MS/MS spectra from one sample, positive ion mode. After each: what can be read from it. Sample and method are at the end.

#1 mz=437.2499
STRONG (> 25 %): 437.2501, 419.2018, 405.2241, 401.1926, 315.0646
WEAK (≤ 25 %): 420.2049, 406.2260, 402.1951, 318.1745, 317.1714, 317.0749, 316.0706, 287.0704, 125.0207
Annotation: Tentative composition C22H38NaO7+. This ion alone may not settle the call. Observed at 4.2 min.

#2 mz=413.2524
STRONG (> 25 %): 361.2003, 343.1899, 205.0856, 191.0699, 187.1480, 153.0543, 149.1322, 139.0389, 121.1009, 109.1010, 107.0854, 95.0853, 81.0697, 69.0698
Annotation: Ion C22H37O7+, likely [M+H]+ of C22H36O7; structure open. Observed at 4.2 min.
Assigned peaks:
  69.0698 = C5H9+
  81.0697 = C6H9+
  95.0853 = C7H11+
  107.0854 = C8H11+
  109.1010 = C8H13+
  139.0389 = C7H7O3+
  149.1322 = C11H17+
  153.0543 = C8H9O3+
  187.1480 = C14H19+
  191.0699 = C11H11O3+
  205.0856 = C12H13O3+
  343.1899 = C21H27O4+ (loss of CH10O3)
  361.2003 = C21H29O5+ (loss of CH8O2)

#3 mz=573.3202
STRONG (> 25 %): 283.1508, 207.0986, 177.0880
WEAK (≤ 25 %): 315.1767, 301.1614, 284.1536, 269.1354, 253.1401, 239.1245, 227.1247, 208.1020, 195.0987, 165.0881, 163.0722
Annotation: Tentative composition C36H45O6+. This ion alone may not settle the call. Some main peaks are unassigned, so the spectrum may be mixed. Observed at 4.2 min.

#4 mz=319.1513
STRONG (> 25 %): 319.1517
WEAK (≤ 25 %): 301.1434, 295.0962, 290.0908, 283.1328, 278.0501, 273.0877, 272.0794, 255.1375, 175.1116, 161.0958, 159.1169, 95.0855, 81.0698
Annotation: By mass alone: 159.1169 C12H15+, 95.0855 C7H11+, 81.0698 C6H9+. Observed at 4.2 min.

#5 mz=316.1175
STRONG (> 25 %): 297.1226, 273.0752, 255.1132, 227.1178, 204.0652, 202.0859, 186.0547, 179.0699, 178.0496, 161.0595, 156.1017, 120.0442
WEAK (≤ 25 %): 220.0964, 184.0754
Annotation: Probably not a sample metabolite as such: calcium adduct ion, CaC11H22N3O5+. Observed at 4.2 min.

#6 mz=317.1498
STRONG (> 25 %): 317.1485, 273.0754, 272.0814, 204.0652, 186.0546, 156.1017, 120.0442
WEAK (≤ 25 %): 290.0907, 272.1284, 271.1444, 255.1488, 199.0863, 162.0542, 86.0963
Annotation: Ion C17H21N2O4+, likely [M+H]+ of C17H20N2O4; structure open. Observed at 4.2 min.
Assigned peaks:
  86.0963 = C5H12N+
  120.0442 = C7H6NO+ (loss of C10H15NO3)
  156.1017 = C8H14NO2+ (loss of C9H7NO2)
  162.0542 = C9H8NO2+ (loss of C8H13NO2)
  186.0546 = C11H8NO2+ (loss of C6H13NO2)
  199.0863 = C12H11N2O+ (loss of C5H10O3)
  204.0652 = C11H10NO3+ (loss of C6H11NO)
  255.1488 = C16H19N2O+ (loss of CH2O3)
  271.1444 = C16H19N2O2+ (loss of CH2O2)
  272.1284 = C16H18NO3+ (loss of CH3NO)
  317.1485 = C17H21N2O4+ (precursor)

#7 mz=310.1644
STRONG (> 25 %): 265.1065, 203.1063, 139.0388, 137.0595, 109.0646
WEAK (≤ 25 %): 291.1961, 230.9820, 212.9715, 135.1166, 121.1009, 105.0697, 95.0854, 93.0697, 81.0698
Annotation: Ion C16H24NO5+, likely [M+NH4]+ of C16H20O5; structure open. Observed at 4.3 min.
Assigned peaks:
  81.0698 = C6H9+
  93.0697 = C7H9+
  95.0854 = C7H11+
  105.0697 = C8H9+
  109.0646 = C7H9O+
  135.1166 = C10H15+ (loss of C6H9NO5)
  137.0595 = C8H9O2+ (loss of C8H15NO3)
  139.0388 = C7H7O3+ (loss of C9H17NO2)
  203.1063 = C13H15O2+ (loss of C3H9NO3)
  265.1065 = C14H17O5+ (loss of C2H7N)

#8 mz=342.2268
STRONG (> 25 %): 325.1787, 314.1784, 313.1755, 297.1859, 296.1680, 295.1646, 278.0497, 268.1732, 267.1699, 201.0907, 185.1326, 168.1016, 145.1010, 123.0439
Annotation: Composition C18H32NO5+; not identified further. A better scan would help confirm this. Observed at 4.3 min.

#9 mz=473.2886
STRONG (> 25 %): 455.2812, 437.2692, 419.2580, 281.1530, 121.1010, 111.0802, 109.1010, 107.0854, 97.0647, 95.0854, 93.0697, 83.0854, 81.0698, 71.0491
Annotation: Mass differences fit 3 H2O to 419.2580. By mass alone: 111.0802 C7H11O+, 109.1010 C8H13+, 107.0854 C8H11+, 97.0647 C6H9O+, 95.0854 C7H11+, 93.0697 C7H9+, 83.0854 C6H11+, 81.0698 C6H9+, 71.0491 C4H7O+. Observed at 4.3 min.

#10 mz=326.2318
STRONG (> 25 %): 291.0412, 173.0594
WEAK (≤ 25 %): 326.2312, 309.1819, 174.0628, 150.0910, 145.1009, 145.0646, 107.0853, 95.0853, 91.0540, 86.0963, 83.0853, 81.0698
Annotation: Ion C18H32NO4+, likely [M+NH4]+ of C18H28O4; structure open. Observed at 4.3 min.
Assigned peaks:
  81.0698 = C6H9+
  83.0853 = C6H11+
  91.0540 = C7H7+
  95.0853 = C7H11+
  107.0853 = C8H11+
  145.0646 = C10H9O+ (loss of C8H23NO3)
  145.1009 = C11H13+ (loss of C7H19NO4)
  150.0910 = C9H12NO+ (loss of C9H20O3)
  173.0594 = C11H9O2+ (loss of C7H23NO2)
  326.2312 = C18H32NO4+ (precursor)

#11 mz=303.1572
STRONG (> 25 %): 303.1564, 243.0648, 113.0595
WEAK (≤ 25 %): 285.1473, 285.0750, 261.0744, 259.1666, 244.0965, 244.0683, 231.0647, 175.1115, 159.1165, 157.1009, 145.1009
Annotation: Ion C16H24NaO4+, likely [M+Na]+ of C16H24O4; structure open. A better scan would help confirm this. Observed at 4.3 min.
Assigned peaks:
  113.0595 = C6H9O2+ (loss of C10H15NaO2)
  145.1009 = C11H13+ (loss of C5H11NaO4)
  157.1009 = C12H13+ (loss of C4H11NaO4)
  159.1165 = C12H15+ (loss of C4H9NaO4)
  175.1115 = C12H15O+ (loss of C4H9NaO3)
  259.1666 = C15H24NaO2+ (loss of CO2)
  303.1564 = C16H24NaO4+ (precursor)

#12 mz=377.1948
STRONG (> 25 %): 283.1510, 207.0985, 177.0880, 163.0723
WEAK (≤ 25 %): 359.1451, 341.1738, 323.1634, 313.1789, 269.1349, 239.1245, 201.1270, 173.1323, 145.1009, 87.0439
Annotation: Composition C21H29O6+; not identified further. A better scan would help confirm this. Some main peaks are unassigned, so the spectrum may be mixed. Observed at 4.3 min.

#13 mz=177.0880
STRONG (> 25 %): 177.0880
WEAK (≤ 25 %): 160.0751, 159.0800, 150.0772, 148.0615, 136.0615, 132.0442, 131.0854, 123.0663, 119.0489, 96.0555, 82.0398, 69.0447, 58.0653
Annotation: Tentative composition C7H9N6+. Observed at 4.4 min.
Assigned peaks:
  69.0447 = C3H5N2+ (loss of C4H4N4)
  82.0398 = C3H4N3+ (loss of C4H5N3)
  96.0555 = C4H6N3+ (loss of C3H3N3)
  123.0663 = C5H7N4+ (loss of C2H2N2)
  136.0615 = C5H6N5+ (loss of C2H3N)
  148.0615 = C6H6N5+ (loss of CH3N)
  150.0772 = C6H8N5+ (loss of HCN)
  177.0880 = C7H9N6+ (precursor)

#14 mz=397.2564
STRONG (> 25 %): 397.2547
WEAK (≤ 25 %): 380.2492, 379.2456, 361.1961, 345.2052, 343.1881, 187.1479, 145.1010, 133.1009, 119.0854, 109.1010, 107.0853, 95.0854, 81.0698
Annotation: Ion C20H38NaO6+, likely [M+Na]+ of C20H38O6; structure open. Likely class: Prenol lipids. Observed at 4.4 min.
Assigned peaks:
  81.0698 = C6H9+
  95.0854 = C7H11+
  107.0853 = C8H11+
  109.1010 = C8H13+
  119.0854 = C9H11+
  133.1009 = C10H13+
  145.1010 = C11H13+
  187.1479 = C14H19+
  379.2456 = C20H36NaO5+ (loss of H2O)
  397.2547 = C20H38NaO6+ (precursor)

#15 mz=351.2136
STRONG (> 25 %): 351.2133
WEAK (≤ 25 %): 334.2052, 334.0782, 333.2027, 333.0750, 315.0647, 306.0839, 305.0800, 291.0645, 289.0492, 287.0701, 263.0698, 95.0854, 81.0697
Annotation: Ion C18H32NaO5+, likely [M+Na]+ of C18H32O5; structure open. Observed at 4.4 min.

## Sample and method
Sample origin: Alternaria
MS platform: Q Exactive
Material: fungal culture extract
Time: 3 weeks
Extract: ethyl acetate
Method: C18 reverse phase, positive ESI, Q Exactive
Data set: Chemical and Genetic Fungal Diversity
Keywords: LCMS, ALTERNARIA
